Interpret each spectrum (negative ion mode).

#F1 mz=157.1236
1) 59.0139 = 100 C2H3O2- (C7H14 lost)
2) 70.2122 = 20
3) 76.0014 = 18
4) 97.6266 = 20
5) 98.7402 = 26
6) 157.1242 = 70 C9H17O2- precursor
-> Ion formula C9H17O2-; adduct and structure open. A better scan would help confirm this. Confidence 0.98. The spectrum may be mixed. Elutes at 18.7 min. Energy setting: 77.

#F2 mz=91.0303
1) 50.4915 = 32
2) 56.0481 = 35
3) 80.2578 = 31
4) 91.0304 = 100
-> Ion formula C5H3N2-; adduct and structure open. A better scan would help confirm this. Elutes at 18.6 min. Energy setting: 77.

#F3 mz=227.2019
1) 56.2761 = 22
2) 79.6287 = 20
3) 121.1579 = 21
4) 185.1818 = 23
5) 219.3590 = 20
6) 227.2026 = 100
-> Ion formula C14H27O2-; adduct and structure open. A better scan would help confirm this. Some main peaks are unassigned, so the spectrum may be mixed. Elutes at 18.7 min. Energy setting: 77.

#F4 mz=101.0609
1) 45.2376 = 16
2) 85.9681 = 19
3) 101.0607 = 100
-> Ion formula C5H9O2-; adduct and structure open. A better scan would help confirm this. Elutes at 18.7 min. Energy setting: 77.

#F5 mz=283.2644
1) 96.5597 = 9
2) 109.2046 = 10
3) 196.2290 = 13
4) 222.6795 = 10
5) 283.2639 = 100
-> Best ion formula, uncertain: C18H35O2-. A better scan would help confirm this. Elutes at 18.6 min. Energy setting: 77.

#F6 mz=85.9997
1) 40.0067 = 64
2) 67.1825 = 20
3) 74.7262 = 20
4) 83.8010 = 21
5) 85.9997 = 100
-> Ion formula CN3O2-; adduct and structure open. A better scan would help confirm this. Elutes at 18.6 min. Energy setting: 77.

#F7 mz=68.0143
1) 50.0037 = 72 C3N- (H2O lost)
2) 51.9641 = 16
3) 56.1972 = 14
4) 56.6485 = 13
5) 68.0144 = 100 C3H2NO- precursor
-> Likely formula C3H3NO ([M-H]-, ion C3H2NO-). A better scan would help confirm this. Confidence 0.85. Elutes at 18.6 min. Energy setting: 77.

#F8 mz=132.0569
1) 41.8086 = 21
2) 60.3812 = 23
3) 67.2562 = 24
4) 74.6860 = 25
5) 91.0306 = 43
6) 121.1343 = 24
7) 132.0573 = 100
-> Ion formula C7H6N3-; adduct and structure open. A better scan would help confirm this. Elutes at 18.7 min. Energy setting: 77.

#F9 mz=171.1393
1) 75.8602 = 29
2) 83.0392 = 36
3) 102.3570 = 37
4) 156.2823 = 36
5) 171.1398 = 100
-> Best ion formula, uncertain: C10H19O2-. A better scan would help confirm this. The spectrum may be mixed. Elutes at 18.6 min. Energy setting: 77.

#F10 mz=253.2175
1) 70.8320 = 9
2) 110.4158 = 9
3) 209.1556 = 26 C13H21O2- (C3H8 lost)
4) 253.2175 = 100 C16H29O2- precursor
-> Likely formula C16H30O2 ([M-H]-, ion C16H29O2-). A better scan would help confirm this. Confidence 0.73. Elutes at 18.7 min. Energy setting: 77.

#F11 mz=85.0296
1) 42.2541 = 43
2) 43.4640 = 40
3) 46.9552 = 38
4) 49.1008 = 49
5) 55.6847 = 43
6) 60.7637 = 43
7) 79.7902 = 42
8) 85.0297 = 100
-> Ion formula C4H5O2-; adduct and structure open. A better scan would help confirm this. Some main peaks are unassigned, so the spectrum may be mixed. Elutes at 18.7 min. Energy setting: 77.

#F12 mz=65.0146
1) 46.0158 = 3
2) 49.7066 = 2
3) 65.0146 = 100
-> Ion formula C3HN2-; adduct and structure open. A better scan would help confirm this. Elutes at 18.6 min. Energy setting: 77.

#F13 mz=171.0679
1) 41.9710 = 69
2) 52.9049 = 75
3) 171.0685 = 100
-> Best ion formula, uncertain: C9H7N4-. A better scan would help confirm this. The spectrum may be mixed. Elutes at 18.7 min. Energy setting: 77.

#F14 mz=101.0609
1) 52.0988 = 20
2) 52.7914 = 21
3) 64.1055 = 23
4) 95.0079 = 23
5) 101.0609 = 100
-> Best ion formula, uncertain: C5H9O2-. A better scan would help confirm this. Elutes at 18.6 min. Energy setting: 77.

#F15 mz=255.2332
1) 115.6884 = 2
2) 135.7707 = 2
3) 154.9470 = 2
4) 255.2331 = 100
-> Ion formula C16H31O2-; adduct and structure open. A better scan would help confirm this. Elutes at 18.7 min. Energy setting: 77.

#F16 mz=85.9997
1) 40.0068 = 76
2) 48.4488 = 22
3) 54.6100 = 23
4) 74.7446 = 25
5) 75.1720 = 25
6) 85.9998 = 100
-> Ion formula CN3O2-; adduct and structure open. A better scan would help confirm this. Elutes at 18.7 min. Energy setting: 77.

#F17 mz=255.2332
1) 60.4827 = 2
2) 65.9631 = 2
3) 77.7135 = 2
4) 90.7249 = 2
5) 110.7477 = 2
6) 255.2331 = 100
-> Best ion formula, uncertain: C16H31O2-. A better scan would help confirm this. Elutes at 18.6 min. Energy setting: 77.

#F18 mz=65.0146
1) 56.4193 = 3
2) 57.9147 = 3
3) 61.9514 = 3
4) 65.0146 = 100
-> Ion formula C3HN2-; adduct and structure open. A better scan would help confirm this. Elutes at 18.7 min. Energy setting: 77.

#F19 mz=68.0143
1) 50.0038 = 76 C3N- (H2O lost)
2) 50.4672 = 13
3) 68.0144 = 100 C3H2NO- precursor
-> Likely formula C3H3NO ([M-H]-, ion C3H2NO-). A better scan would help confirm this. Confidence 0.84. Elutes at 18.7 min. Energy setting: 77.

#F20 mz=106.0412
1) 41.0146 = 79
2) 62.2339 = 8
3) 65.0151 = 14 C3HN2- (C2H3N lost)
4) 86.2103 = 10
5) 106.0413 = 100 C5H4N3- precursor
-> Likely formula C5H5N3 ([M-H]-, ion C5H4N3-). Confidence 0.90. Elutes at 18.6 min. Energy setting: 77.
Chance of each structure for C5H5N3 [M-H]-: 5-ethynyl-1H-imidazol-2-amine, C#Cc1cnc(N)[nH]1, p=10%; CC(CC#N)=NC#N (in silico), p=4%; not listed, p=86%

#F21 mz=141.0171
1) 41.7135 = 2
2) 48.1855 = 2
3) 48.3014 = 2
4) 59.0139 = 100 C2H3O2- (C2H3NaO2 lost)
5) 71.2148 = 2
6) 110.2437 = 2
7) 113.0705 = 3
8) 133.4017 = 3
-> Best ion formula, uncertain: C4H6NaO4-. Another ion of the same compound would help confirm this. Confidence 0.71. Elutes at 18.6 min. Energy setting: 77.

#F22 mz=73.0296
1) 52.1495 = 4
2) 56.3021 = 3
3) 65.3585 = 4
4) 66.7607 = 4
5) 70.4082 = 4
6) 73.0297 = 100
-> Ion formula C3H5O2-; adduct and structure open. A better scan would help confirm this. Elutes at 18.7 min. Energy setting: 77.

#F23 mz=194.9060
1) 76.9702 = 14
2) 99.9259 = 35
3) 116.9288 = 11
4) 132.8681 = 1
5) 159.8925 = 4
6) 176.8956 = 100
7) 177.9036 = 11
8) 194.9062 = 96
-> Likely inorganic or metal-containing ion. Confidence 0.80. Elutes at 18.7 min. Energy setting: 77.

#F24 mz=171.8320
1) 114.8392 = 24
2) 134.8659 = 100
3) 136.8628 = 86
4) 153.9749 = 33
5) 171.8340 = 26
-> Likely inorganic or metal-containing ion. Confidence 0.65. The spectrum may be mixed. Elutes at 18.7 min. Energy setting: 77.

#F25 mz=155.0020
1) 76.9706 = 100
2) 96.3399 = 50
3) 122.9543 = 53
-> Best ion formula, uncertain: C3H7O5S-. A better scan would help confirm this. Elutes at 18.7 min. Energy setting: 77.

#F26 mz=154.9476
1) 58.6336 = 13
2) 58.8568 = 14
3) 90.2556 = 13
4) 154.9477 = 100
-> Best ion formula, uncertain: C2H3O4S2-. A better scan would help confirm this. The spectrum may be mixed. Elutes at 18.7 min. Energy setting: 77.

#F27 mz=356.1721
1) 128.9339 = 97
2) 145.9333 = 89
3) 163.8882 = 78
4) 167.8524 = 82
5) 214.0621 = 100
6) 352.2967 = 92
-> Best ion formula, uncertain: C17H26NO7-. A better scan would help confirm this. Some main peaks are unassigned, so the spectrum may be mixed. Elutes at 18.7 min. Energy setting: 77.

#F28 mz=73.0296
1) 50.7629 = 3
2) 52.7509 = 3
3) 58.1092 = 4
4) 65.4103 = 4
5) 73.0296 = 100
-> Ion formula C3H5O2-; adduct and structure open. A better scan would help confirm this. Elutes at 18.6 min. Energy setting: 77.

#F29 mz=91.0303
1) 48.8331 = 29
2) 50.0036 = 65 C3N- (C2H3N lost)
3) 52.1161 = 26
4) 91.0305 = 100 C5H3N2- precursor
-> Likely formula C5H4N2 ([M-H]-, ion C5H3N2-). A better scan would help confirm this. Confidence 0.89. Elutes at 18.7 min. Energy setting: 77.
Chance of each structure for C5H4N2 [M-H]-: Pyrrole-2-carbonitrile, N#Cc1ccc[nH]1, p=39%; 1H-pyrrole-3-carbonitrile, N#Cc1cc[nH]c1, p=8%; 4-isocyanobuta-1,3-dien-1-imine, [C-]#[N+]C=CC=C=N, p=3%; not listed, p=50%

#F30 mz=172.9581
1) 41.3669 = 4
2) 55.0070 = 4
3) 62.5901 = 4
4) 76.3255 = 4
5) 76.9701 = 26 CHO2S- (CH4O3S lost)
6) 154.9476 = 100 C2H3O4S2- (H2O lost)
-> Best ion formula, uncertain: C2H5O5S2-. A better scan would help confirm this. Confidence 0.87. Elutes at 18.7 min. Energy setting: 77.

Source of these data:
Mass spectrometer: Thermo Orbitrap Exploris 240
Run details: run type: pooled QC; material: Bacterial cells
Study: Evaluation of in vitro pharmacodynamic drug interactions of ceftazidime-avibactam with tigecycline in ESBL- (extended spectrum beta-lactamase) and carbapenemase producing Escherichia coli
